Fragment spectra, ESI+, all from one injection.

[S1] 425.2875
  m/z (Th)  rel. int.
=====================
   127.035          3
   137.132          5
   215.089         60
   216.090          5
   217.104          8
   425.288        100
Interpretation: Likely formula C22H42O6 ([M+Na]+, ion C22H42NaO6+). (p = 0.74). RT 353 s.
Annotated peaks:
  425.288: C22H42NaO6+ precursor
  217.104: C8H18NaO5+
  215.089: C8H16NaO5+
  137.132: C10H17+

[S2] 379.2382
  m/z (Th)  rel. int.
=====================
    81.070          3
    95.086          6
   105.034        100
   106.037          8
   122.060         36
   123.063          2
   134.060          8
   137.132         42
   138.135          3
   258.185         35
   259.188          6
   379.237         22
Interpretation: [M+H]+ of C24H30N2O2; best candidate, uncertain: N-[(5-benzamido-1,3,3-trimethylcyclohexyl)methyl]benzamide, CC1(C)CC(NC(=O)c2ccccc2)CC(C)(CNC(=O)c2ccccc2)C1. Class: Benzene and substituted derivatives. (p = 0.65). RT 354 s.
Candidates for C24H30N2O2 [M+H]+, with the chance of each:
  N-[(5-benzamido-1,3,3-trimethylcyclohexyl)methyl]benzamide, CC1(C)CC(NC(=O)c2ccccc2)CC(C)(CNC(=O)c2ccccc2)C1 0.65
  N-[4-(2-benzamidopropan-2-yl)-1-methylcyclohexyl]benzamide, CC1(NC(=O)c2ccccc2)CCC(C(C)(C)NC(=O)c2ccccc2)CC1 0.04
  other 0.31
Annotated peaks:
  379.237: C24H31N2O2+ precursor
  258.185: C17H24NO+ (C7H7NO lost)
  137.132: C10H17+
  134.060: C8H8NO+
  122.060: C7H8NO+
  105.034: C7H5O+
  95.086: C7H11+

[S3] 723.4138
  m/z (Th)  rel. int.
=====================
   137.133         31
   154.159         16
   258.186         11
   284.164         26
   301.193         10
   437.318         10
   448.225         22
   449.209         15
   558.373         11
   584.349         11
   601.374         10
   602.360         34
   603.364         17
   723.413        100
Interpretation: Likely formula C43H54N4O6 ([M+H]+, ion C43H55N4O6+). (p = 0.75). RT 361 s.
Annotated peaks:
  723.413: C43H55N4O6+ precursor
  602.360: C36H48N3O5+ (C7H7NO lost)
  601.374: C36H49N4O4+ (C7H6O2 lost)
  584.349: C36H46N3O4+ (C7H9NO2 lost)
  558.373: C40H48NO+ (C3H7N3O5 lost)
  437.318: C28H41N2O2+
  284.164: C18H22NO2+
  258.186: C17H24NO+
  154.159: C10H20N+
  137.133: C10H17+

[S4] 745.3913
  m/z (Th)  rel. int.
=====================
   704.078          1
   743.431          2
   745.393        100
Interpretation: Ion formula probably C43H54N4NaO6+. Another ion of the same compound would help confirm this. RT 369 s.

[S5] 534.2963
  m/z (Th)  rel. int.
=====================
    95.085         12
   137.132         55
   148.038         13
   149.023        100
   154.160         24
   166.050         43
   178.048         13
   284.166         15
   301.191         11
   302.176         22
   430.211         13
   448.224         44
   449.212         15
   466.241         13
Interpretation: Small ions: 137.132 C10H17+, 95.085 C7H11+. RT 374 s.

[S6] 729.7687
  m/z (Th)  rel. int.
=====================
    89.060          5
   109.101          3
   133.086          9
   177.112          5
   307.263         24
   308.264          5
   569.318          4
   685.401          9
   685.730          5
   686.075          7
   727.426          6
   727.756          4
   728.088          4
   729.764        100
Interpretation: Small ions: 133.086 C6H13O3+, 109.101 C8H13+, 89.060 C4H9O2+. Often a marker: 133.086 (polyethylene glycol unit), 89.060 (polyethylene glycol unit); isomers are possible. RT 385 s.

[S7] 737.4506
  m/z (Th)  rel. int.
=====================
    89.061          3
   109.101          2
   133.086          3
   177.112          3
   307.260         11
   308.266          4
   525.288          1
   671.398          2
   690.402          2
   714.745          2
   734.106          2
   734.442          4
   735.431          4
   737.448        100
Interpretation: Small ions: 133.086 C6H13O3+, 109.101 C8H13+. Often a marker: 133.086 (polyethylene glycol unit); isomers are possible. RT 389 s.

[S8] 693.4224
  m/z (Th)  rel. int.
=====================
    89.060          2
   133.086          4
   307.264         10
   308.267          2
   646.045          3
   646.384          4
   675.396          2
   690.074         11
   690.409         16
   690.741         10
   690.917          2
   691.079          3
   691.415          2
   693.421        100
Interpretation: Small ions: 133.086 C6H13O3+, 89.060 C4H9O2+. Often a marker: 133.086 (polyethylene glycol unit); isomers are possible. RT 389 s.

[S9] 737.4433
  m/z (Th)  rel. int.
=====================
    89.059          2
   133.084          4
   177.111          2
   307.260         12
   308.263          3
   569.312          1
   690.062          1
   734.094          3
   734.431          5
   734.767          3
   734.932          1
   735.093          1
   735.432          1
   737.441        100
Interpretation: Small ions: 89.059 C4H9O2+. RT 390 s.

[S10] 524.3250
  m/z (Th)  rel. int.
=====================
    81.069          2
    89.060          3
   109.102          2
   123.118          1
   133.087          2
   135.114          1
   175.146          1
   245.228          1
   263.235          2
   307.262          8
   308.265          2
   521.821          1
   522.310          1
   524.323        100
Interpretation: Small ions: 109.102 C8H13+, 89.060 C4H9O2+. Often a marker: 89.060 (polyethylene glycol unit); isomers are possible. RT 407 s.

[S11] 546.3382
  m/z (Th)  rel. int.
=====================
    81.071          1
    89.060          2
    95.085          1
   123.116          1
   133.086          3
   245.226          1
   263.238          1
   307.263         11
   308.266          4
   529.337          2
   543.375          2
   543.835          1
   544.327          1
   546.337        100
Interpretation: Small ions: 133.086 C6H13O3+, 95.085 C7H11+, 89.060 C4H9O2+. Often a marker: 133.086 (polyethylene glycol unit); isomers are possible. RT 407 s.

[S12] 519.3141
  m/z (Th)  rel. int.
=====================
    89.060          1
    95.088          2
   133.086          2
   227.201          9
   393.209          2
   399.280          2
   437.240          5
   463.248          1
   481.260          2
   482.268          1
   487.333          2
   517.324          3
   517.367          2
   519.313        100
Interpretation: Small ions: 133.086 C6H13O3+, 89.060 C4H9O2+. Often a marker: 133.086 (polyethylene glycol unit), 89.060 (polyethylene glycol unit); isomers are possible. RT 421 s.

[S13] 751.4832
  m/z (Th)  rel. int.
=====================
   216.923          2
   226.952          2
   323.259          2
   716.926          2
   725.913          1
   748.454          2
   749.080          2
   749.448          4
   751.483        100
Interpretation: Ion formula probably C36H72NaO14+. A better scan would help confirm this. RT 426 s.

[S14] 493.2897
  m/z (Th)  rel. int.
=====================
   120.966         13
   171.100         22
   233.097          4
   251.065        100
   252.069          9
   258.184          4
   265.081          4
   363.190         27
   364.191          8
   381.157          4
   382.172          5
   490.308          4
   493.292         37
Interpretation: Likely formula C22H47O8P ([M+Na]+, ion C22H47NaO8P+). (p = 0.81). RT 429 s.
Annotated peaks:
  493.292: C22H47NaO8P+ precursor
  363.190: C15H33NaO6P+ (C7H14O2 lost)
  251.065: C7H17NaO6P+
  171.100: C7H16NaO3+

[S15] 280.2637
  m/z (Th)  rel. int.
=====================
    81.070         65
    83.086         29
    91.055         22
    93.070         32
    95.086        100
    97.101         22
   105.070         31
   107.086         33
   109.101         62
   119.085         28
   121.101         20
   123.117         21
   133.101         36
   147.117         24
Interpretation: Tentatively the lipid FA 18:2 amide (C18H33NO, [M+H]+). (p = 0.56). RT 449 s.
Annotated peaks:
  147.117: C11H15+ (C7H19NO lost)
  133.101: C10H13+ (C8H21NO lost)
  123.117: C9H15+ (C9H19NO lost)
  121.101: C9H13+ (C9H21NO lost)
  119.085: C9H11+ (C9H23NO lost)
  109.101: C8H13+ (C10H21NO lost)
  107.086: C8H11+ (C10H23NO lost)
  105.070: C8H9+ (C10H25NO lost)
  97.101: C7H13+ (C11H21NO lost)
  95.086: C7H11+ (C11H23NO lost)
  93.070: C7H9+ (C11H25NO lost)
  91.055: C7H7+ (C11H27NO lost)
  83.086: C6H11+ (C12H23NO lost)
  81.070: C6H9+ (C12H25NO lost)

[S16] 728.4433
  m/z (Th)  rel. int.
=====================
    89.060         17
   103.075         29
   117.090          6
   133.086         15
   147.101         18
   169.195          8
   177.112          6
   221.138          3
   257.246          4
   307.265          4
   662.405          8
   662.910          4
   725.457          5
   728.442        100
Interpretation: Small ions: 169.195 C12H25+, 147.101 C7H15O3+, 133.086 C6H13O3+, 103.075 C5H11O2+, 89.060 C4H9O2+. Often a marker: 133.086 (polyethylene glycol unit), 89.060 (polyethylene glycol unit); isomers are possible. RT 460 s.

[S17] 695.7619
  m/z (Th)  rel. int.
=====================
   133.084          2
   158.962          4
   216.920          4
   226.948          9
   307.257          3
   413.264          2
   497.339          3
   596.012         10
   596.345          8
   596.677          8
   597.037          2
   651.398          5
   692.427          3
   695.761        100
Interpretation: Likely inorganic or metal-containing ion. A better scan would help confirm this. (p = 0.78). RT 545 s.

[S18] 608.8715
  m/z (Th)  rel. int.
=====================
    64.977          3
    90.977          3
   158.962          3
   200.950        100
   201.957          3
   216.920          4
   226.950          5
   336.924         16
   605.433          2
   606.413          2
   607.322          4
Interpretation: Likely inorganic or metal-containing ion. (p = 0.80). RT 584 s.

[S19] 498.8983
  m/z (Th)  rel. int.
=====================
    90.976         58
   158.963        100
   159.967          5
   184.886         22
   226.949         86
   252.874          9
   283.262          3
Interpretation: Likely inorganic or metal-containing ion. (p = 0.80). RT 588 s.

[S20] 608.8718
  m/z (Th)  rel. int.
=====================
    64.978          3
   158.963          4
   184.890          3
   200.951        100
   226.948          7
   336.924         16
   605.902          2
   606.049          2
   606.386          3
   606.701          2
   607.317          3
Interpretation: Likely inorganic or metal-containing ion. (p = 0.80). RT 590 s.

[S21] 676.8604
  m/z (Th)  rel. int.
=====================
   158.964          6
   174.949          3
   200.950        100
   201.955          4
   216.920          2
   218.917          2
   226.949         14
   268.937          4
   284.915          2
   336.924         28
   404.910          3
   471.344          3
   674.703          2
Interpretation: Likely inorganic or metal-containing ion. (p = 0.80). RT 592 s.

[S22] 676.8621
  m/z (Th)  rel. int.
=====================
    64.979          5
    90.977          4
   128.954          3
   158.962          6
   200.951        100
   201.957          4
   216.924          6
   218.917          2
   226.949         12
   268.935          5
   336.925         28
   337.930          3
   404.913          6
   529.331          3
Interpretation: Likely inorganic or metal-containing ion. (p = 0.80). RT 594 s.

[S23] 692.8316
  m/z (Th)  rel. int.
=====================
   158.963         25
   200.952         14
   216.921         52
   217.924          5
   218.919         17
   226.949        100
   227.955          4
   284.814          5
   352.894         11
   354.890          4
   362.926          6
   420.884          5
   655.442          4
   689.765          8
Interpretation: Likely inorganic or metal-containing ion. (p = 0.80). RT 594 s.

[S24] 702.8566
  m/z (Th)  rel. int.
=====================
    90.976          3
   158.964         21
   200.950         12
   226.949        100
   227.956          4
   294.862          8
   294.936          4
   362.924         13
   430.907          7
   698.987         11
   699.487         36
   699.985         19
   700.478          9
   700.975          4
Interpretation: Probably not a sample metabolite as such: salt cluster ion, C7H14O21P2Na9+. A better scan would help confirm this. (p = 0.80). RT 596 s.

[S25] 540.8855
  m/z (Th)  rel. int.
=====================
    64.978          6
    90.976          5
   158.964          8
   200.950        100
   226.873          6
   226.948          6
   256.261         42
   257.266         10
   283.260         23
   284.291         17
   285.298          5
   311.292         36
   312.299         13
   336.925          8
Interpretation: Likely inorganic or metal-containing ion. (p = 0.80). RT 597 s.

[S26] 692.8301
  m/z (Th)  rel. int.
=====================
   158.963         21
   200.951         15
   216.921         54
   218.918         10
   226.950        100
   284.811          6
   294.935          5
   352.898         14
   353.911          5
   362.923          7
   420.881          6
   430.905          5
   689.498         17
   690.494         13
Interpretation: Likely inorganic or metal-containing ion. (p = 0.80). RT 598 s.

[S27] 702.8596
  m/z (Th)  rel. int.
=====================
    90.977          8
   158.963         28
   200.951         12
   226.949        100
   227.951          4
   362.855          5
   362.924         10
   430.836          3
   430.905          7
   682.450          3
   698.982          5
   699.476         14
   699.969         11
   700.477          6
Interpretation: Probably not a sample metabolite as such: salt cluster ion, C7H14O21P2Na9+. (p = 0.82). RT 599 s.

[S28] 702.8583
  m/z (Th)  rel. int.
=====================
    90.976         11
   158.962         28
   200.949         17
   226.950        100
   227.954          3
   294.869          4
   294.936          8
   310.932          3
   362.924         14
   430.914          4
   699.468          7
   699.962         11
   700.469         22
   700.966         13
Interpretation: Probably not a sample metabolite as such: salt cluster ion, C7H14O21P2Na9+. (p = 0.82). RT 600 s.

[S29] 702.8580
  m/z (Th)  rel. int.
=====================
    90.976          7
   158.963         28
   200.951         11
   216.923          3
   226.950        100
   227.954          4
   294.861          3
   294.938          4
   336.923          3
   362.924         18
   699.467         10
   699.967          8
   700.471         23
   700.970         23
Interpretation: Probably not a sample metabolite as such: salt cluster ion, C7H14O21P2Na9+. (p = 0.82). RT 602 s.

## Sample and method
Source given for the study: Marine Sediment
Acquired on: impact
Material: marine reef sediment
Extract: 50% methanol
Method: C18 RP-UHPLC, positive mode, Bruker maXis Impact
Project: SEED Sediment Samples Dec 2018
